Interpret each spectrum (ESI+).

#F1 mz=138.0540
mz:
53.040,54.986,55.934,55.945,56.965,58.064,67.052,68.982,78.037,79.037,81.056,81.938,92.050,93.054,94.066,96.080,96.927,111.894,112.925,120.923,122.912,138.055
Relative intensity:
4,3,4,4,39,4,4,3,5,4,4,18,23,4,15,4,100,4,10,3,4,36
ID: Ion formula C7H8NO2+; adduct and structure open. This scan alone may not settle the call. Much of the strong signal is not assigned to this ion. RT 0.3 min.

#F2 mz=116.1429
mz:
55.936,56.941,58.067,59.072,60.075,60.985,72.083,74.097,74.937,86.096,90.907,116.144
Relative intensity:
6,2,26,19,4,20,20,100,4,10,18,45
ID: Likely formula C7H17N ([M+H]+, ion C7H18N+). Class: Organonitrogen compounds. This scan alone may not settle the call. RT 0.4 min.
Possible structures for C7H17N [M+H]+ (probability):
- Tuaminoheptane, CCCCCC(C)N (0.39)
- CCCN(CC)CC (0.09)
- methanidyl(dipropyl)azanium, [CH2-][NH+](CCC)CCC (0.06)
- none of these (0.46)
Peak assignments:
- 116.144 C7H18N+ precursor
- 86.096 C5H12N+ (C2H6 lost)
- 74.097 C4H12N+ (C3H6 lost)

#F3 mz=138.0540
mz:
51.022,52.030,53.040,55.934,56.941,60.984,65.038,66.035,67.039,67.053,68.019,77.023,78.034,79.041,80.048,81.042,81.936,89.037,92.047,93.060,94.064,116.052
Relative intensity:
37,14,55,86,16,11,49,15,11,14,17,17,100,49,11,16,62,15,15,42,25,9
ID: Ion formula C7H8NO2+; adduct and structure open. RT 0.5 min.

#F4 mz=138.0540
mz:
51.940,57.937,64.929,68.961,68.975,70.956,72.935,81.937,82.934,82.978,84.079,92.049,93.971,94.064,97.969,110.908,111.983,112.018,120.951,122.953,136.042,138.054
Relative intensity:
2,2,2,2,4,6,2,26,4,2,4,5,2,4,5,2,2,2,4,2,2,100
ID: Ion formula probably C7H8NO2+. RT 0.5 min.

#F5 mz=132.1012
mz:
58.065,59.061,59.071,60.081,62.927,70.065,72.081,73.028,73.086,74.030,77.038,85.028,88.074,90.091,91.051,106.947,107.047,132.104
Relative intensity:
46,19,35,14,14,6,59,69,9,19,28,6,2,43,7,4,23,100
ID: Tentative formulas, best first: C6H14NO2+, score 0.42. Mass differences fit C2H2O to 90.091, C3H9N to 73.028, C2H4O2 to 72.081. Small ions: 90.091 C4H12NO+, 73.028 C3H5O2+, 72.081 C4H10N+, 70.065 C4H8N+, 60.081 C3H10N+, 59.061 C2H7N2+, 58.065 C3H8N+. RT 0.3 min.

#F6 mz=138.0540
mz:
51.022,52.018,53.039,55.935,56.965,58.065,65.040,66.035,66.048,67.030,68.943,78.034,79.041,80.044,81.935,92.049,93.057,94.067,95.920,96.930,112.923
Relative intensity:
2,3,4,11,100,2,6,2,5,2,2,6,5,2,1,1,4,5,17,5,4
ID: Ion formula probably C7H8NO2+. Much of the strong signal is not assigned to this ion. RT 0.3 min.

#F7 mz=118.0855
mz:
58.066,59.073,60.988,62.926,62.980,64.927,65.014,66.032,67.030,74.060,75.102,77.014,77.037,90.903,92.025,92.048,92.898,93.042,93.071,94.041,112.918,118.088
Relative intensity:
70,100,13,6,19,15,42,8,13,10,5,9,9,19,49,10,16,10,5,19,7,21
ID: Ion formula probably C5H12NO2+. Much of the strong signal is not assigned to this ion. RT 0.4 min.

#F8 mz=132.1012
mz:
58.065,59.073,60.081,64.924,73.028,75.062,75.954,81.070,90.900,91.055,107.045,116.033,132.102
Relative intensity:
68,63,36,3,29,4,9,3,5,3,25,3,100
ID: Likely formula C6H13NO2 ([M+H]+, ion C6H14NO2+). RT 0.5 min.
Possible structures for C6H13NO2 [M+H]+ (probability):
- Beta-alanine betaine, C[N+](C)(C)CCC(=O)[O-] (0.55)
- none of these (0.45)
Peak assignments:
- 132.102 C6H14NO2+ precursor
- 73.028 C3H5O2+ (C3H9N lost)
- 60.081 C3H10N+ (C3H4O2 lost)
- 58.065 C3H8N+ (C3H6O2 lost)

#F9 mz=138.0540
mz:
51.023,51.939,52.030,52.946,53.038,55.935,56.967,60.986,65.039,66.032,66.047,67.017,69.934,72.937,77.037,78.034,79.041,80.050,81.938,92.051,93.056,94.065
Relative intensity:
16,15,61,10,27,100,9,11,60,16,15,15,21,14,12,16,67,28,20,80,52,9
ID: Ion formula C7H8NO2+; adduct and structure open. Class: Pyridines and derivatives. RT 0.3 min.
Peak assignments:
- 94.065 C6H8N+ (CO2 lost)
- 92.051 C6H6N+ (CH2O2 lost)
- 80.050 C5H6N+ (C2H2O2 lost)
- 78.034 C5H4N+ (C2H4O2 lost)
- 77.037 C6H5+ (CH3NO2 lost)
- 67.017 C4H3O+ (C3H5NO lost)
- 66.032 C4H4N+ (C3H4O2 lost)
- 65.039 C5H5+ (C2H3NO2 lost)
- 53.038 C4H5+ (C3H3NO2 lost)
- 51.023 C4H3+ (C3H5NO2 lost)

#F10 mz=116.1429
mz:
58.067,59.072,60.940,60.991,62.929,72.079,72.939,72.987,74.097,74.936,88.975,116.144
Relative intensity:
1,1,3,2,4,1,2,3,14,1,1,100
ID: Likely formula C7H17N ([M+H]+, ion C7H18N+). Class: Organonitrogen compounds. RT 0.4 min.
Possible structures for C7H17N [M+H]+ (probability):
- CCCN(CC)CC (0.26)
- Tuaminoheptane, CCCCCC(C)N (0.14)
- [CH2-][NH+](C)CC(C)(C)C (0.08)
- none of these (0.52)
Peak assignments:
- 116.144 C7H18N+ precursor
- 74.097 C4H12N+ (C3H6 lost)

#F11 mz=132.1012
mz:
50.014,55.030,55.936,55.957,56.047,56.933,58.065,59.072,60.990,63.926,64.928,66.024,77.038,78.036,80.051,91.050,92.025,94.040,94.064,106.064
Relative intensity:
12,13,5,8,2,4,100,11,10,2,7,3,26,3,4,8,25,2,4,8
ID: Likely formula C6H13NO2 ([M+H]+, ion C6H14NO2+). This scan alone may not settle the call. RT 0.4 min.
Peak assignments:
- 58.065 C3H8N+ (C3H6O2 lost)

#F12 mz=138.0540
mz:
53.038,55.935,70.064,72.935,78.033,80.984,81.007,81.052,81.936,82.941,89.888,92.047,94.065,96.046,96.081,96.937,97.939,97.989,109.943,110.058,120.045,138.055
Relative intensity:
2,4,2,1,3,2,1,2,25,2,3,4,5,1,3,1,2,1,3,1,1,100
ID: Ion formula probably C7H8NO2+. RT 0.2 min.

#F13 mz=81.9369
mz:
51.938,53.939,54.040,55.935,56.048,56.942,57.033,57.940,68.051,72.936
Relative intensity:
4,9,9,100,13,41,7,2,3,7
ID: Reads as inorganic or metal-containing ion. RT 0.4 min.

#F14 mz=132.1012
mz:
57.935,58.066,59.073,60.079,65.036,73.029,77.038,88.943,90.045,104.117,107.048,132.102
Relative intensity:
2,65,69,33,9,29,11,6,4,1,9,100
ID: Likely formula C6H13NO2 ([M+H]+, ion C6H14NO2+). RT 0.3 min.
Possible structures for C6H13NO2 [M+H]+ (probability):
- Beta-alanine betaine, C[N+](C)(C)CCC(=O)[O-] (0.56)
- none of these (0.44)
Peak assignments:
- 132.102 C6H14NO2+ precursor
- 73.029 C3H5O2+ (C3H9N lost)
- 60.079 C3H10N+ (C3H4O2 lost)
- 58.066 C3H8N+ (C3H6O2 lost)

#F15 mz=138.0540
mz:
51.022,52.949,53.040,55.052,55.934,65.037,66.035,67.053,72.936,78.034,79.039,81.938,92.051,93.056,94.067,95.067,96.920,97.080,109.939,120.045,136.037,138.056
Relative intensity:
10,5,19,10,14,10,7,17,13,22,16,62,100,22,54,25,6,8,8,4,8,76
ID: Ion formula C7H8NO2+; adduct and structure open. This scan alone may not settle the call. RT 0.2 min.

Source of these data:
Sample origin: Antarctic bacteria
Mass spectrometer: Agilent QTOF
This injection: treatment: sodium nitroprusside (SNP); medium: ISP4
Title: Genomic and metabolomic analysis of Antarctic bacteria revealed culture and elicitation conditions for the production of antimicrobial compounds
Tags: Metabolome, Antarctic, Bacteria
Repository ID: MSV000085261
